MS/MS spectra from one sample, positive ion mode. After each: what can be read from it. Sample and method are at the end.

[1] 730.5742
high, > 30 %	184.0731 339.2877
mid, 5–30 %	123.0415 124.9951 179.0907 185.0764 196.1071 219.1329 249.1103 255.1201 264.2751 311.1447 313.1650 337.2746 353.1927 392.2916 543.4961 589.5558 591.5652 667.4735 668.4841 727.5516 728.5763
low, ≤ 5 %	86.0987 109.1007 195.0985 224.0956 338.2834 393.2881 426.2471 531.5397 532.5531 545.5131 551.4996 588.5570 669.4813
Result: Tentative composition C41H81NO7P+. Elutes at 12.8 min.
Fragment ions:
- 249.1103 C14H17O4+
- 338.2834 C24H36N+
- 339.2877 C21H39O3+
- 392.2916 C20H43NO4P+
- 589.5558 C39H73O3+ (C2H8NO4P lost)

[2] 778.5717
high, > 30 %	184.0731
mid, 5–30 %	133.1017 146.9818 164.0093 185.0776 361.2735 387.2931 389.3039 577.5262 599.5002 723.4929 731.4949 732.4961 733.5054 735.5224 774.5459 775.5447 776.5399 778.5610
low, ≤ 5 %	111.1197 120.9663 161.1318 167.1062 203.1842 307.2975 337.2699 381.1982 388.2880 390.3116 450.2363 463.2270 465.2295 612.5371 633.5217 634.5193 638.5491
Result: Tentative composition C45H81NO7P+. Elutes at 12.9 min.
Fragment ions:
- 133.1017 C10H13+
- 164.0093 C4H7NO4P+
- 361.2735 C23H37O3+
- 389.3039 C25H41O3+
- 599.5002 C39H67O4+ (C6H14NO3P lost)

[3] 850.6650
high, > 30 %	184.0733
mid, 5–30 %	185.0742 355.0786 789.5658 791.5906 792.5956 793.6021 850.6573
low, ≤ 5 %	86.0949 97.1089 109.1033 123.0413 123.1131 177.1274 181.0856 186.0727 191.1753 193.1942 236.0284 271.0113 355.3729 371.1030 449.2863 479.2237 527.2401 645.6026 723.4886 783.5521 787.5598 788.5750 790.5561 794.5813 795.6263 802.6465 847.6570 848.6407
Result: Probably PC O-42:5, C50H92NO7P, as [M+H]+. Elutes at 13.0 min.
Fragment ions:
- 791.5906 C47H84O7P+ (C3H9N lost)
- 850.6573 C50H93NO7P+ (precursor)

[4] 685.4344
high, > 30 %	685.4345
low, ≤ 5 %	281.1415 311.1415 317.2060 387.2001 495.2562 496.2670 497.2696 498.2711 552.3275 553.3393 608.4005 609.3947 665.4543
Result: Tentative composition C42H63NaO4P+. Another ion of the same compound would help confirm this. Elutes at 13.0 min.

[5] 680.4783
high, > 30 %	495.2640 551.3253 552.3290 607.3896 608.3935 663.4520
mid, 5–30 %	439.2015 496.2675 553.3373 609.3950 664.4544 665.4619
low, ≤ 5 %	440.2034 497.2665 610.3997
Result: Tentatively Tris(2,4-di-tert-butylphenyl)phosphate, CC(C)(C)c1ccc(OP(=O)(Oc2ccc(C(C)(C)C)cc2C(C)(C)C)Oc2ccc(C(C)(C)C)cc2C(C)(C)C)c(C(C)(C)C)c1 (C42H63O4P, [M+NH4]+). Elutes at 13.0 min.
Fragment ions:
- 439.2015 C26H32O4P+
- 495.2640 C30H40O4P+ (C12H27N lost)
- 551.3253 C34H48O4P+ (C8H19N lost)
- 607.3896 C38H56O4P+ (C4H11N lost)
- 663.4520 C42H64O4P+ (NH3 lost)
Chance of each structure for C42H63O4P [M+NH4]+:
- Tris(2,4-di-tert-butylphenyl)phosphate, CC(C)(C)c1ccc(OP(=O)(Oc2ccc(C(C)(C)C)cc2C(C)(C)C)Oc2ccc(C(C)(C)C)cc2C(C)(C)C)c(C(C)(C)C)c1: 0.63
- none of these: 0.37

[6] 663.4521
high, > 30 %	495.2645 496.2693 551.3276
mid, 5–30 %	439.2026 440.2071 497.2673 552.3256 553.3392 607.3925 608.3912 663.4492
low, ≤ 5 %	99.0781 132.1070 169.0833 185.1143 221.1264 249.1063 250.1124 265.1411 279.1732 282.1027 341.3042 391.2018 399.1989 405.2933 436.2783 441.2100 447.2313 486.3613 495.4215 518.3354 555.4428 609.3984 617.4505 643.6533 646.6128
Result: Tentatively Tris(2,4-di-tert-butylphenyl)phosphate, CC(C)(C)c1ccc(OP(=O)(Oc2ccc(C(C)(C)C)cc2C(C)(C)C)Oc2ccc(C(C)(C)C)cc2C(C)(C)C)c(C(C)(C)C)c1 (C42H63O4P, [M+H]+). Elutes at 13.0 min.
Fragment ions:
- 279.1732 C20H23O+
- 439.2026 C26H32O4P+
- 495.2645 C30H40O4P+ (C12H24 lost)
- 551.3276 C34H48O4P+ (C8H16 lost)
- 663.4492 C42H64O4P+ (precursor)
Chance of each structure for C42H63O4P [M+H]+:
- Tris(2,4-di-tert-butylphenyl)phosphate, CC(C)(C)c1ccc(OP(=O)(Oc2ccc(C(C)(C)C)cc2C(C)(C)C)Oc2ccc(C(C)(C)C)cc2C(C)(C)C)c(C(C)(C)C)c1: 0.61
- none of these: 0.39

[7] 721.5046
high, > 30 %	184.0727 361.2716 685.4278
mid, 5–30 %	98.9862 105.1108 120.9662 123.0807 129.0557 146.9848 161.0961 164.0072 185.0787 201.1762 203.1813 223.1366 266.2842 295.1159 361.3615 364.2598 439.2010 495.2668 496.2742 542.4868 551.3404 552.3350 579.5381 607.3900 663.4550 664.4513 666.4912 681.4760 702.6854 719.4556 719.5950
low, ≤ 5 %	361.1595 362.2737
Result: Tentative composition C44H70N2O4P+. Another ion of the same compound would help confirm this. Elutes at 13.1 min.
Fragment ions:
- 123.0807 C8H11O+
- 161.0961 C11H13O+
- 266.2842 C18H36N+
- 364.2598 C18H39NO4P+
- 439.2010 C26H32O4P+
- 495.2668 C30H40O4P+
- 496.2742 C30H41O4P+•
- 551.3404 C33H48N2O3P+ (C11H22O lost)
- 552.3350 C34H49O4P+•
- 607.3900 C38H56O4P+ (C6H14N2 lost)
- 663.4550 C42H64O4P+ (C2H6N2 lost)
- 681.4760 C41H66N2O4P+ (C3H4 lost)

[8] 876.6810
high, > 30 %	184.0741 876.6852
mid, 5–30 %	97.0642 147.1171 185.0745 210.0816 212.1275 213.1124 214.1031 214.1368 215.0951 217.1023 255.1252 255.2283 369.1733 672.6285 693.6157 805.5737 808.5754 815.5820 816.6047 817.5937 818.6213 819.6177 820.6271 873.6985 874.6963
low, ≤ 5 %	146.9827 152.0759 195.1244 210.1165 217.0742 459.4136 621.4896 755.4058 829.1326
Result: Tentative composition C52H95NO7P+. Elutes at 13.1 min.

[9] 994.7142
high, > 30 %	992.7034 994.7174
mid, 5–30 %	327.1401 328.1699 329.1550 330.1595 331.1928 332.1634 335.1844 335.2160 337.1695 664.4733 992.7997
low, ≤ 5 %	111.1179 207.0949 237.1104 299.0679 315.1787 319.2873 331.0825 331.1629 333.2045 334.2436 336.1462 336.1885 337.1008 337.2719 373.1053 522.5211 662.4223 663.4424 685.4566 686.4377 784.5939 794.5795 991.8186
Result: The ion is C54H101NNaO13+. Another ion of the same compound would help confirm this. Elutes at 13.1 min.

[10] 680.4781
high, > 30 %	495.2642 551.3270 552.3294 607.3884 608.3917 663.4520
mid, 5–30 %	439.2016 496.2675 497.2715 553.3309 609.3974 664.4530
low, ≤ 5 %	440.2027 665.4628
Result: Tentatively Tris(2,4-di-tert-butylphenyl)phosphate, CC(C)(C)c1ccc(OP(=O)(Oc2ccc(C(C)(C)C)cc2C(C)(C)C)Oc2ccc(C(C)(C)C)cc2C(C)(C)C)c(C(C)(C)C)c1 (C42H63O4P, [M+NH4]+). Likely class: Organic phosphoric acids and derivatives. Elutes at 13.1 min.
Fragment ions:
- 439.2016 C26H32O4P+
- 495.2642 C30H40O4P+ (C12H27N lost)
- 551.3270 C34H48O4P+ (C8H19N lost)
- 607.3884 C38H56O4P+ (C4H11N lost)
- 663.4520 C42H64O4P+ (NH3 lost)
Chance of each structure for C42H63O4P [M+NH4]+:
- Tris(2,4-di-tert-butylphenyl)phosphate, CC(C)(C)c1ccc(OP(=O)(Oc2ccc(C(C)(C)C)cc2C(C)(C)C)Oc2ccc(C(C)(C)C)cc2C(C)(C)C)c(C(C)(C)C)c1: 0.63
- none of these: 0.37

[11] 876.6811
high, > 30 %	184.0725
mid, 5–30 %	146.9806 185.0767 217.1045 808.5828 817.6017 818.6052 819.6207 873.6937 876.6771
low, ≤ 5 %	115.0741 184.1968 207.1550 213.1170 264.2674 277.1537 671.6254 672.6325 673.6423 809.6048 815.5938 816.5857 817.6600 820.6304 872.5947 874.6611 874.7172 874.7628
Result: Tentatively the lipid PC O-44:6 (C52H94NO7P, [M+H]+). A better scan would help confirm this. Elutes at 13.1 min.
Fragment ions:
- 819.6207 C49H88O7P+ (C3H7N lost)
- 876.6771 C52H95NO7P+ (precursor)

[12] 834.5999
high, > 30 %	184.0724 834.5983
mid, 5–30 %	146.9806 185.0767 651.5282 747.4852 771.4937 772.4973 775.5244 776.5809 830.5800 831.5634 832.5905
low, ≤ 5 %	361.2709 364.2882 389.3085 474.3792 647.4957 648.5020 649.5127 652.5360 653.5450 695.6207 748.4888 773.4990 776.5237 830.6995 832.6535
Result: Probably PC 40:6, C48H84NO8P, as [M+H]+. Elutes at 13.2 min.
Fragment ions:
- 649.5127 C36H74O7P+ (C12H11NO lost)
- 651.5282 C36H76O7P+ (C12H9NO lost)
- 653.5450 C36H78O7P+ (C12H7NO lost)
- 775.5244 C45H76O8P+ (C3H9N lost)
- 834.5983 C48H85NO8P+ (precursor)

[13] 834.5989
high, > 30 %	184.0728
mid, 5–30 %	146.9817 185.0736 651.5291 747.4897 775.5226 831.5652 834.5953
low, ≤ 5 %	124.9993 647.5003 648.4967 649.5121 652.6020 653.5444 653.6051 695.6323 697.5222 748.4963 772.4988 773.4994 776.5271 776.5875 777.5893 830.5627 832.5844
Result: Ion C48H85NO8P+, likely [M+H]+ of C48H84NO8P; structure open. A better scan would help confirm this. Elutes at 13.2 min.
Fragment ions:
- 647.5003 C36H72O7P+ (C12H13NO lost)
- 649.5121 C36H74O7P+ (C12H11NO lost)
- 651.5291 C36H76O7P+ (C12H9NO lost)
- 775.5226 C45H76O8P+ (C3H9N lost)
- 834.5953 C48H85NO8P+ (precursor)

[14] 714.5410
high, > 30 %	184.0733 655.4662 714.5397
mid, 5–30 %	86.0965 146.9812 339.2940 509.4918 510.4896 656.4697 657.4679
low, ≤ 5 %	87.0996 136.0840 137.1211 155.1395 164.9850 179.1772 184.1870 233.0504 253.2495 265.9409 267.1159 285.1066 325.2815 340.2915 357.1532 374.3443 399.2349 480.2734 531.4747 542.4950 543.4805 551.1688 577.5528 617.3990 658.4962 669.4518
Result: Tentative composition C38H78NNaO7P+. Likely class: Glycerophospholipids. Elutes at 13.2 min.
Fragment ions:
- 86.0965 C5H12N+
- 146.9812 C2H5NaO4P+
- 509.4918 C33H65O3+
- 655.4662 C35H69NaO7P+ (C3H9N lost)
- 714.5397 C38H78NNaO7P+ (precursor)

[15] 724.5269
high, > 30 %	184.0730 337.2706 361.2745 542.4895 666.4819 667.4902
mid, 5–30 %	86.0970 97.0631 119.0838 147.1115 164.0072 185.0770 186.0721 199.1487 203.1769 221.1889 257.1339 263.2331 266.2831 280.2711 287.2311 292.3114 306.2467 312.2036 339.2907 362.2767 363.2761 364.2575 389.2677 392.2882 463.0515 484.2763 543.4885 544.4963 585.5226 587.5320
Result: Tentative composition C41H75NO7P+. Elutes at 13.3 min.
Fragment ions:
- 86.0970 C5H12N+
- 221.1889 C15H25O+
- 266.2831 C18H36N+
- 339.2907 C24H37N+•
- 389.2677 C24H37O4+
- 585.5226 C39H69O3+ (C2H6NO4P lost)
- 666.4819 C38H69NO6P+ (C3H6O lost)
- 667.4902 C38H70NO6P+•

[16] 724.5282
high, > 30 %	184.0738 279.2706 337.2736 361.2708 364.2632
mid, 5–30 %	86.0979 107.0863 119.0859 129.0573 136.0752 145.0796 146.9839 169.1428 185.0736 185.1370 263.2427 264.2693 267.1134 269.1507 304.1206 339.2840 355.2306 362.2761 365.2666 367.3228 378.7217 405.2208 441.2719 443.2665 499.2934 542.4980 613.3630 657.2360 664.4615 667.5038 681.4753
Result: The ion is C41H75NO7P+. A better scan would help confirm this. Elutes at 13.4 min.

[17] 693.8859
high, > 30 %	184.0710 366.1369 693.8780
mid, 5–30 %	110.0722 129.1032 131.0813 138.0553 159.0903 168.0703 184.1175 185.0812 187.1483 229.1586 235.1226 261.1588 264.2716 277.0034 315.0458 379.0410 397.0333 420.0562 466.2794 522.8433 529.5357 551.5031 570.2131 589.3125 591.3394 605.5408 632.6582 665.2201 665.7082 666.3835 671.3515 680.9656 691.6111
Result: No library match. No formula scored well. Small ions: 138.0553 C7H8NO2+, 131.0813 C5H11N2O2+. Elutes at 13.5 min.

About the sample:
Species: Homo sapiens
Mass spectrometer: maXis
Preparation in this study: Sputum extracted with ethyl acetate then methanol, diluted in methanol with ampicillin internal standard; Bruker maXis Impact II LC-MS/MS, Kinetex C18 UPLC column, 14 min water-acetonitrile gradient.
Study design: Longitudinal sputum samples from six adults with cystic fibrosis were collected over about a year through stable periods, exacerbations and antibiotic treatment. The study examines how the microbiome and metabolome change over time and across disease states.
Sample: method: Bruker maXis Impact II, C18 reversed-phase LC-MS/MS; material: sputum; extract: ethyl acetate and methanol; clinical group: cystic fibrosis
Study: Longitudinal CF Sputum Samples
Tags: Cystic Fibrosis
